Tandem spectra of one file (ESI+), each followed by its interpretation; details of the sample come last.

{"Id": "F1", "PrecursorMz": 528.4000, "mz": [100.0718,118.0881,128.0693,146.0838,154.0832,255.1338,272.1599,273.1458,274.1555,290.1704,383.3274,384.3108,385.3082,401.3413,483.3853,493.3799,500.4005,501.4066,510.3862,511.3830,512.3773,528.3957], "h": [19,14,9,11,37,11,100,73,9,57,18,94,16,17,12,9,50,13,73,42,11,59], "annotation": ["","","C6H10NO2+","","C3H12N3O4+","","C12H22N3O4+","","","","","C22H42NO4+ (loss of C6H12N2O2)","","C27H45O2+ (loss of CH9N3O4)","","","C27H54N3O5+ (loss of CO)","","C28H52N3O5+ (loss of H2O)","","","precursor"]}
Annotation: Ion C28H54N3O6+, likely [M+H]+ of C28H53N3O6; structure open. (p = 0.80). RT 24.7 min.

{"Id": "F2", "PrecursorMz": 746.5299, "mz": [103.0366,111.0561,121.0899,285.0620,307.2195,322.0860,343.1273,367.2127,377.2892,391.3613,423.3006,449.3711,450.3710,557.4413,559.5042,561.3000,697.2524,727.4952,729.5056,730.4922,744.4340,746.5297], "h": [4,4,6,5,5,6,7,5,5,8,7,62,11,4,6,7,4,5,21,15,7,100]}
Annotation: Candidate ion formulas, none certain: C40H73N3NaO8+ (88% of fragment height). Precursor loses NH3 to 729.5056. Small ions: 111.0561 C5H7N2O+, 103.0366 C4H7O3+. RT 24.8 min.

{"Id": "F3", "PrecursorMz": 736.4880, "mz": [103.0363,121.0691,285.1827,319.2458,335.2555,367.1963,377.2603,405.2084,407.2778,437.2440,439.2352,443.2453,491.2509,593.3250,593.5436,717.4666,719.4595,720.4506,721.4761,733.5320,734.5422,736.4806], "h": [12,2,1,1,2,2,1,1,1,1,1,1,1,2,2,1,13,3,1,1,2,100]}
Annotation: Candidate ion formulas, none certain: C43H66N3O7+ (82% of fragment height). Precursor loses NH3 to 719.4595. RT 25.3 min.

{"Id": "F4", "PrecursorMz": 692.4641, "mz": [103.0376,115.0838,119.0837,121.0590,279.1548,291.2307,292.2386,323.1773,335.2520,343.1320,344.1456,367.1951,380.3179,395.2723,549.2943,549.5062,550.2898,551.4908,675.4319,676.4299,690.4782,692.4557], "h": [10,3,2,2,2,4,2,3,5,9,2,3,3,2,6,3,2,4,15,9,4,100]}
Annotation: Precursor loses NH3 to 675.4319. Small ions: 103.0376 C4H7O3+. RT 25.4 min.

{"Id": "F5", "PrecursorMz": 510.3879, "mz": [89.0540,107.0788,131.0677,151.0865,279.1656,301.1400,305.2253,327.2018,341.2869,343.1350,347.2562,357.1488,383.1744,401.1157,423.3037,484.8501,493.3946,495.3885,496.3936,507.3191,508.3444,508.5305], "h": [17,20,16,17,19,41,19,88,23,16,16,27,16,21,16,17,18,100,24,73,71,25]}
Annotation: Tentative composition C28H52N3O5+. This ion alone may not settle the call. Some main peaks are unassigned, so the spectrum may be mixed. RT 25.6 min.

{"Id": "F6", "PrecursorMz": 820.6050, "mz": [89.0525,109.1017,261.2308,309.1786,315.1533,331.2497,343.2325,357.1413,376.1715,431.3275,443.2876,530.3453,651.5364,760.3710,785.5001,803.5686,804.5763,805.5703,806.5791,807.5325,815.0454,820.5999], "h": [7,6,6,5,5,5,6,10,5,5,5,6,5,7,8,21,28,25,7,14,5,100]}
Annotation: Precursor loses NH3 to 803.5686. Small ions: 109.1017 C8H13+. RT 26.4 min.

{"Id": "F7", "PrecursorMz": 692.5020, "mz": [121.0635,261.2122,305.0821,305.2523,335.1707,336.1636,341.2166,350.2660,357.1412,376.1933,398.1583,535.3047,550.5047,551.5051,552.4979,675.4637,676.4607,676.6136,677.4795,689.5857,690.4821,692.4963], "h": [5,6,3,3,4,4,3,3,12,7,3,7,4,3,4,31,19,3,5,3,5,100], "annotation": ["C8H9O+","","","","C15H27O8+","C14H26NO8+","C15H33O8+","C21H36NO3+","","","","C26H47O11+ (loss of C10H23N)","","C35H67O4+ (loss of CH3NO7)","C34H66NO4+ (loss of C2H4O7)","C36H67O11+ (loss of NH3)","C35H66NO11+ (loss of CH4)","","","","","precursor"]}
Annotation: Tentative composition C36H70NO11+. A better scan would help confirm this. (p = 0.58). RT 26.4 min.

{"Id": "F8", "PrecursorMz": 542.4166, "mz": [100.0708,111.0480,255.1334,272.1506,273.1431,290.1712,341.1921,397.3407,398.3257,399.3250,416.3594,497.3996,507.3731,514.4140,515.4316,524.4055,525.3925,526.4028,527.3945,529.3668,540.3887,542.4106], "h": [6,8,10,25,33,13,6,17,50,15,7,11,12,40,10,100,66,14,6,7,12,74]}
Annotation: Candidate ion formulas, none certain: C29H56N3O6+ (82% of fragment height). If C29H56N3O6+: fragments: 525.3925 C29H53N2O6+, 524.4055 C29H54N3O5+, 514.4140 C28H56N3O5+, 507.3731 C29H51N2O5+, 416.3594 C26H46N3O+, 399.3250 C27H43O2+, 398.3257 C23H44NO4+, 341.1921 C18H29O6+, 273.1431 C12H21N2O5+, 255.1334 C12H19N2O4+. Precursor loses H2O to 524.4055, H2O + NH3 to 507.3731. RT 26.7 min.

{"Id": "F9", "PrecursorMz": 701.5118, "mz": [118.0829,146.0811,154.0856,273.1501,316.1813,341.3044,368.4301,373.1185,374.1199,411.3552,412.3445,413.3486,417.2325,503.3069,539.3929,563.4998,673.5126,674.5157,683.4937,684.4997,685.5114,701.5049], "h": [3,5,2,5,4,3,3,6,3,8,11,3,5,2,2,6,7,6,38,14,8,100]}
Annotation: Precursor loses H2O to 683.4937, CO to 673.5126. RT 26.9 min.

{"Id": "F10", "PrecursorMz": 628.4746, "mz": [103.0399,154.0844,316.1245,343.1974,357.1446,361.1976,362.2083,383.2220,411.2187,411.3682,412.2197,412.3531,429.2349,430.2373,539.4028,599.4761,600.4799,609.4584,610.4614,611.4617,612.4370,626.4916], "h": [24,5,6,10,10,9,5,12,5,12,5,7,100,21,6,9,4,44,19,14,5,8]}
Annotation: Candidate ion formulas, none certain: C35H66NO8+ (72% of fragment height). If right, neutral C35H65NO8, [M+H]+. If C35H66NO8+: fragments: 612.4370 C34H62NO8+, 539.4028 C35H55O4+, 154.0844 C8H12NO2+, 103.0399 C4H7O3+. RT 27.9 min.

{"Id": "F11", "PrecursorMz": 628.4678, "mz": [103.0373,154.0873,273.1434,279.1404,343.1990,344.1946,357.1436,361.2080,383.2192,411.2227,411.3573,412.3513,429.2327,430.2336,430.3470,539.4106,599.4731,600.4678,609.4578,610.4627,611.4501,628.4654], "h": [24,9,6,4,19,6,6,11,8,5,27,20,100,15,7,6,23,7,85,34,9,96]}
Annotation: Small ions: 154.0873 C8H12NO2+, 103.0373 C4H7O3+. RT 27.9 min.

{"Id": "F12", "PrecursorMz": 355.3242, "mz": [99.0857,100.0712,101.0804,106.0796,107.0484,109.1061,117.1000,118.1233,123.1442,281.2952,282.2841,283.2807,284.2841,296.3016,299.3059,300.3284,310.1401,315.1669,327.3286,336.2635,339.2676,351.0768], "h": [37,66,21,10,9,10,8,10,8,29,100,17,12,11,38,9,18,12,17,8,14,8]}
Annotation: Precursor loses CO to 327.3286. Small ions: 118.1233 C6H16NO+, 117.1000 C5H13N2O+. RT 28.1 min.

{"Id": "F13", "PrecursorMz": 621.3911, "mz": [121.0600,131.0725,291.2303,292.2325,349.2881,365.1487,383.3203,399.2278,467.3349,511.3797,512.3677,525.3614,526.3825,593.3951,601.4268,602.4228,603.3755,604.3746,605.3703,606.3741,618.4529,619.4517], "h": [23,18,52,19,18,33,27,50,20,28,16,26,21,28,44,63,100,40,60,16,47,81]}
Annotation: Precursor loses H2O to 603.3755, CO to 593.3951. RT 28.2 min.

{"Id": "F14", "PrecursorMz": 482.4092, "mz": [103.0693,105.0683,108.0817,117.0864,133.0883,134.0927,257.2354,283.1765,284.1951,299.1908,299.2953,301.2804,357.1486,401.3075,407.3333,408.3511,421.3497,447.3309,465.3726,466.3717,480.3486,480.4719], "h": [7,8,5,7,12,7,7,100,8,6,6,18,7,6,13,7,6,11,96,17,18,11], "annotation": ["","C8H9+","","","","","","C12H27O7+ (loss of C13H29N)","","","","","","","C22H47O6+ (loss of C3H9NO)","","C23H49O6+ (loss of C2H7NO)","","C25H53O7+ (loss of NH3)","C24H52NO7+ (loss of CH4)","",""]}
Annotation: Ion C25H56NO7+, likely [M+NH4]+ of C25H52O7; structure open. A better scan would help confirm this. (p = 0.83). RT 28.5 min.
Chance of each structure for C25H52O7 [M+NH4]+: CCCCCCCCCCCCCOCCOCCOCCOCCOCCOCCO: 0.27 | CCCCCCCCCCCC(C)OCCOCCOCCOCCOCCOCCO (in silico): 0.04 | CCCCCCC(CCCCC)COCCOCCOCCOCCOCCOCCO: 0.03 | none of these: 0.66

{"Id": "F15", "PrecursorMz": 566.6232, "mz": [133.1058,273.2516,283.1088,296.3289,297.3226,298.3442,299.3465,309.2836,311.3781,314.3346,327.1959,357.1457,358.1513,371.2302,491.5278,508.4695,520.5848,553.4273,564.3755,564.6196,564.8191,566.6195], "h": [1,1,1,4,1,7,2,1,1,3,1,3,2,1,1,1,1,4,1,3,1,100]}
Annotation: Tentative composition C38H80NO+. RT 28.8 min.

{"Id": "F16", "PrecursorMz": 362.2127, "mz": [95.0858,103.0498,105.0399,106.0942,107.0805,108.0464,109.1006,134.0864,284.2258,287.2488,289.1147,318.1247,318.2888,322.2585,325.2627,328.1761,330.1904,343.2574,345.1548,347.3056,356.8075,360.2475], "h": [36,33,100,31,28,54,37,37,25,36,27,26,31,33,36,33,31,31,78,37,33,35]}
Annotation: Ion formula C24H28NO2+; adduct and structure open. This ion alone may not settle the call. Some main peaks are unassigned, so the spectrum may be mixed. RT 29.0 min.

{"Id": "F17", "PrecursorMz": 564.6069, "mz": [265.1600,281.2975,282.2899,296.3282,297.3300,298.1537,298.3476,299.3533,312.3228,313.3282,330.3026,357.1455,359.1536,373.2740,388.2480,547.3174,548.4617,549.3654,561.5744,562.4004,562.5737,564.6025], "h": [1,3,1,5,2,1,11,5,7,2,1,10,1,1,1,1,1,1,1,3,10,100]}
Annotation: Tentative composition C38H78NO+. RT 29.0 min.

{"Id": "F18", "PrecursorMz": 379.2385, "mz": [104.0481,105.0325,106.0339,129.0368,147.0311,152.0537,158.9710,177.0692,204.0843,205.0843,250.0792,251.0740,255.2330,256.2385,257.1317,259.1582,323.1768,325.2671,343.2231,345.2732,363.3139,377.3046], "h": [18,100,17,5,4,5,5,9,8,4,40,9,5,7,4,4,6,6,5,4,5,9], "annotation": ["C7H6N+","C7H5O+","","","","","","C14H9+","","","","","","","","","C20H23N2O2+ (loss of C4H8)","","","","",""]}
Annotation: Ion formula C24H31N2O2+; adduct and structure open. (p = 0.96). RT 29.0 min.
Chance of each structure for C24H27NO2 [M+NH4]+: Octocrylene, CCCCC(CC)COC(=O)C(C#N)=C(c1ccccc1)c1ccccc1: 0.30 | none of these: 0.70

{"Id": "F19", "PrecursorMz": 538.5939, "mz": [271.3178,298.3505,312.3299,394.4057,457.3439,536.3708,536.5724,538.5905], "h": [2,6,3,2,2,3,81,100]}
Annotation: Candidate ion formulas, none certain: C36H76NO+ (31% of fragment height). RT 29.0 min.

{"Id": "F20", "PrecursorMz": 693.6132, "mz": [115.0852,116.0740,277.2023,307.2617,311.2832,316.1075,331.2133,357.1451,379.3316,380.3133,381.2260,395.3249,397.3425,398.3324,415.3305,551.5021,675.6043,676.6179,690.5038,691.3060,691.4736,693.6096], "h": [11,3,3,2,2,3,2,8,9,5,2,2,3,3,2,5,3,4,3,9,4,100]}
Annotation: Precursor loses H2O to 675.6043. Small ions: 115.0852 C5H11N2O+. RT 29.0 min.

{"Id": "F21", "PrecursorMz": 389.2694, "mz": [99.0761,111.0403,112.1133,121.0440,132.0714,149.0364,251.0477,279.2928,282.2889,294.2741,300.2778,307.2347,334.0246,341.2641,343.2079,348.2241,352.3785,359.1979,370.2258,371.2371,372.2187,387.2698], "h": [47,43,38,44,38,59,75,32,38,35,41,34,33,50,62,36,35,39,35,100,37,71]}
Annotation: Precursor loses CH4S to 341.2641. Small ions: 112.1133 C7H14N+. RT 29.1 min.

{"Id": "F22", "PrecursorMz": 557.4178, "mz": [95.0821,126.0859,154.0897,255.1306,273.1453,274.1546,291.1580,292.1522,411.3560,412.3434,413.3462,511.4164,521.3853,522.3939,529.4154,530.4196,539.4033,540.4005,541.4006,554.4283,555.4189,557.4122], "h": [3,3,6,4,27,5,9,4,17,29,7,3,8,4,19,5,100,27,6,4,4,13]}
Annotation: Precursor loses H2O to 539.4033, CO to 529.4154, C6H10O4 to 411.3560. RT 29.5 min.

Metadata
Organism: Bacteria (unidentified marine isolate)
Acquired on: micrOTOF-Q II
Insecticidal activity class: C
Medium: A1 liquid medium
Extract: ethyl acetate
Material: bacterial culture extract
Method: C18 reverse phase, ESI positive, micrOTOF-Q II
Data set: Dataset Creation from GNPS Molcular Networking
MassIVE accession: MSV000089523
